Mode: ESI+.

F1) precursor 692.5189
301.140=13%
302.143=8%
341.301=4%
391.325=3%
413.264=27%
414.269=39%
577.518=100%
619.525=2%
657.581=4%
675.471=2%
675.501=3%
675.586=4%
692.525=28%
Ion formula probably C37H75NO8P+. Class: Glycerophospholipids. Confidence 0.82. Retention 8.7 min.
Annotated peaks: m/z 692.525 C37H75NO8P+ (precursor); m/z 413.264 C19H42O7P+; m/z 301.140 C11H26O7P+

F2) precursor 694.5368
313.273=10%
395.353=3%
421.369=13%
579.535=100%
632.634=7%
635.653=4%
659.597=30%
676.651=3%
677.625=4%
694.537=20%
Ion formula probably C37H77NO8P+. Retention 8.9 min.

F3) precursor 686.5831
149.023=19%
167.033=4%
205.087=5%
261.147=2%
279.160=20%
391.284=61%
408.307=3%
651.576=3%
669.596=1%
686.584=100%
A weak lead: Cer 42:2;O2, C42H81NO3, [M+K]+. This ion alone may not settle the call. Confidence 0.56. Retention 8.5 min.

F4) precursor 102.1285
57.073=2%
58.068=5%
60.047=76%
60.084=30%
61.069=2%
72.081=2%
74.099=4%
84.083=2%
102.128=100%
Ion formula probably C6H16N+. Retention 8.5 min.

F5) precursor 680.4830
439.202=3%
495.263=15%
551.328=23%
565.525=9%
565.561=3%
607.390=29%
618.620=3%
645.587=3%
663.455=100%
Likely Tris(2,4-di-tert-butylphenyl)phosphate, CC(C)(C)c1ccc(OP(=O)(Oc2ccc(C(C)(C)C)cc2C(C)(C)C)Oc2ccc(C(C)(C)C)cc2C(C)(C)C)c(C(C)(C)C)c1 or a close isomer (C42H63O4P, [M+NH4]+). Class: Organic phosphoric acids and derivatives. Confidence 0.77. Retention 8.6 min.
Structure candidates for C42H63O4P [M+NH4]+, most likely first: Tris(2,4-di-tert-butylphenyl)phosphate, CC(C)(C)c1ccc(OP(=O)(Oc2ccc(C(C)(C)C)cc2C(C)(C)C)Oc2ccc(C(C)(C)C)cc2C(C)(C)C)c(C(C)(C)C)c1: 0.50; tris(3,5-ditert-butylphenyl) phosphate, CC(C)(C)c1cc(OP(=O)(Oc2cc(C(C)(C)C)cc(C(C)(C)C)c2)Oc2cc(C(C)(C)C)cc(C(C)(C)C)c2)cc(C(C)(C)C)c1: 0.04; none of these: 0.46
Annotated peaks: m/z 663.455 C42H64O4P+ loss of NH3; m/z 607.390 C38H56O4P+ loss of C4H11N; m/z 551.328 C34H48O4P+; m/z 495.263 C30H40O4P+

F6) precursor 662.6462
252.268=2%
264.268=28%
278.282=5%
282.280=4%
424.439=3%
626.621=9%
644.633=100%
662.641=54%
A weak lead: Cer 43:2;O2, C43H83NO3, [M+H]+. Confidence 0.57. Retention 8.7 min.
Annotated peaks: m/z 662.641 C43H84NO3+ (precursor); m/z 644.633 C43H82NO2+ loss of H2O; m/z 626.621 C43H80NO+ loss of 2 H2O; m/z 282.280 C18H36NO+; m/z 264.268 C18H34N+

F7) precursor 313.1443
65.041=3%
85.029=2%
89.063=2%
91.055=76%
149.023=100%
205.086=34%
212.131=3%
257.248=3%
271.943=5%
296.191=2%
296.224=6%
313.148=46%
Likely Benzyl butyl phthalate, CCCCOC(=O)c1ccccc1C(=O)OCc1ccccc1 or a close isomer (C19H20O4, [M+H]+). Class: Benzene and substituted derivatives. Confidence 0.81. Retention 8.6 min.
Structure candidates for C19H20O4 [M+H]+, most likely first: Benzyl butyl phthalate, CCCCOC(=O)c1ccccc1C(=O)OCc1ccccc1: 0.45; none of these: 0.55
Annotated peaks: m/z 205.086 C12H13O3+; m/z 149.023 C8H5O3+; m/z 91.055 C7H7+

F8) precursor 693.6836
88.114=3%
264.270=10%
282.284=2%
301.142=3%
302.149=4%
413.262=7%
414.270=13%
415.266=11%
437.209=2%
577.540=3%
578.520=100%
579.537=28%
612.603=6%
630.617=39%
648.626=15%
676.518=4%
Likely inorganic or metal-containing ion. Confidence 0.80. Retention 8.5 min.

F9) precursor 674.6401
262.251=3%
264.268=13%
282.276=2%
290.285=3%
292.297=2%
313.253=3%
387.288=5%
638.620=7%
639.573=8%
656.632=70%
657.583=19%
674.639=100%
Precursor loses H2O to 656.632, 2 H2O to 638.620. Candidate ion formulas, none certain: C44H84NO3+ (score 0.78, explains 49%). The first would be C44H83NO3 as [M+H]+. Assuming C44H84NO3+: fragment formulas: 656.632 C44H82NO2+, 638.620 C44H80NO+, 290.285 C20H36N+, 264.268 C18H34N+. Retention 8.6 min.

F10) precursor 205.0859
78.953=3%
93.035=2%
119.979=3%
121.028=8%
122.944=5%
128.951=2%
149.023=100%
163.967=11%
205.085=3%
Likely Monobutyl phthalate, CCCCOC(=O)c1ccccc1C(=O)O or a close isomer (C12H14O4, [M+H-H2O]+). Class: Benzene and substituted derivatives. Confidence 0.83. Retention 8.6 min.
Structure candidates for C12H14O4 [M+H-H2O]+, most likely first: Monobutyl phthalate, CCCCOC(=O)c1ccccc1C(=O)O: 0.40; none of these: 0.60
Annotated peaks: m/z 205.085 C12H13O3+ (precursor); m/z 149.023 C8H5O3+ loss of C4H8; m/z 121.028 C7H5O2+ loss of C5H8O

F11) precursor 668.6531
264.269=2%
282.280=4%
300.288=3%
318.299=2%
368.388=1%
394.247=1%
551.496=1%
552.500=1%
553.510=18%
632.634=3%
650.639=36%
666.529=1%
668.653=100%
The ion is C42H86NO4+. Retention 8.6 min.

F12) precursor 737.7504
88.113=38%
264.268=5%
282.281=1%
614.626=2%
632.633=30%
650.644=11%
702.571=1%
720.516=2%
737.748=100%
Small ions: 88.113 C5H14N+. Candidate ion formulas, none certain: C47H97N2O3+ (score 0.43, explains 52%). Retention 8.9 min.

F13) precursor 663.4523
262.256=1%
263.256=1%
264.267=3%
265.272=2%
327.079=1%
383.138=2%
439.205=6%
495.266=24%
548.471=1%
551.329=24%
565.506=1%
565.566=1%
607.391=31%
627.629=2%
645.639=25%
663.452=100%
Likely Tris(2,4-di-tert-butylphenyl)phosphate, CC(C)(C)c1ccc(OP(=O)(Oc2ccc(C(C)(C)C)cc2C(C)(C)C)Oc2ccc(C(C)(C)C)cc2C(C)(C)C)c(C(C)(C)C)c1 or a close isomer (C42H63O4P, [M+H]+). Confidence 0.81. Retention 8.7 min.
Structure candidates for C42H63O4P [M+H]+, most likely first: Tris(2,4-di-tert-butylphenyl)phosphate, CC(C)(C)c1ccc(OP(=O)(Oc2ccc(C(C)(C)C)cc2C(C)(C)C)Oc2ccc(C(C)(C)C)cc2C(C)(C)C)c(C(C)(C)C)c1: 0.42; tris(3,5-ditert-butylphenyl) phosphate, CC(C)(C)c1cc(OP(=O)(Oc2cc(C(C)(C)C)cc(C(C)(C)C)c2)Oc2cc(C(C)(C)C)cc(C(C)(C)C)c2)cc(C(C)(C)C)c1: 0.06; tris(2,5-ditert-butylphenyl) phosphate, CC(C)(C)c1ccc(C(C)(C)C)c(OP(=O)(Oc2cc(C(C)(C)C)ccc2C(C)(C)C)Oc2cc(C(C)(C)C)ccc2C(C)(C)C)c1: 0.04; tris(3,4-ditert-butylphenyl) phosphate, CC(C)(C)c1ccc(OP(=O)(Oc2ccc(C(C)(C)C)c(C(C)(C)C)c2)Oc2ccc(C(C)(C)C)c(C(C)(C)C)c2)cc1C(C)(C)C: 0.04; none of these: 0.44
Annotated peaks: m/z 663.452 C42H64O4P+ (precursor); m/z 607.391 C38H56O4P+ loss of C4H8; m/z 551.329 C34H48O4P+; m/z 495.266 C30H40O4P+; m/z 439.205 C26H32O4P+; m/z 383.138 C22H24O4P+

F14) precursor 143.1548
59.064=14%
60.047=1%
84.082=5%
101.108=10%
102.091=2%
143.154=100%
C8H19N2+; most likely C8H18N2 as [M+H]+. No structure assigned. Retention 8.8 min.

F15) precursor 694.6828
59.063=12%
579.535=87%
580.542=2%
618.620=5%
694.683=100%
Likely inorganic or metal-containing ion. Confidence 0.80. Retention 8.7 min.

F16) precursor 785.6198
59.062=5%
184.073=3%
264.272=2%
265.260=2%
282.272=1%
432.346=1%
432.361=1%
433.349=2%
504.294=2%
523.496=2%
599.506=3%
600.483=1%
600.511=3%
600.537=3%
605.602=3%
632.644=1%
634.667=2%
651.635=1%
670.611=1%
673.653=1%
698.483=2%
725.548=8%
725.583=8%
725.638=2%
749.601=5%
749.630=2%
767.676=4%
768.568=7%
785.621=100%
A weak lead: PC O-36:4, C44H82NO7P, [M+NH4]+. A better scan would help confirm this. Confidence 0.66. Retention 8.9 min.
Annotated peaks: m/z 785.621 C44H86N2O7P+ (precursor); m/z 725.583 C43H82O6P+ loss of CH4N2O; m/z 725.548 C42H78O7P+ loss of C2H8N2; m/z 600.537 C39H70NO3+; m/z 600.511 C35H71NO4P+; m/z 504.294 C24H45N2O7P+•; m/z 432.361 C24H51NO3P+; m/z 432.346 C27H46NO3+; m/z 184.073 C5H15NO4P+

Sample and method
Organism: Mus musculus
Study design: Macrophages from wild type and RAGE knockout mice were left untreated or exposed to BSA control, palmitate plus oleate, or conditioned media from adipocytes treated with BSA or palmitate plus oleate. The study examines how fatty acids and genotype affect macrophage lipid levels, with 4 replicates per group.
Genotype: wild type
Material: macrophages
Treatment: BSA (control)
Method: QTOF positive mode
Dataset: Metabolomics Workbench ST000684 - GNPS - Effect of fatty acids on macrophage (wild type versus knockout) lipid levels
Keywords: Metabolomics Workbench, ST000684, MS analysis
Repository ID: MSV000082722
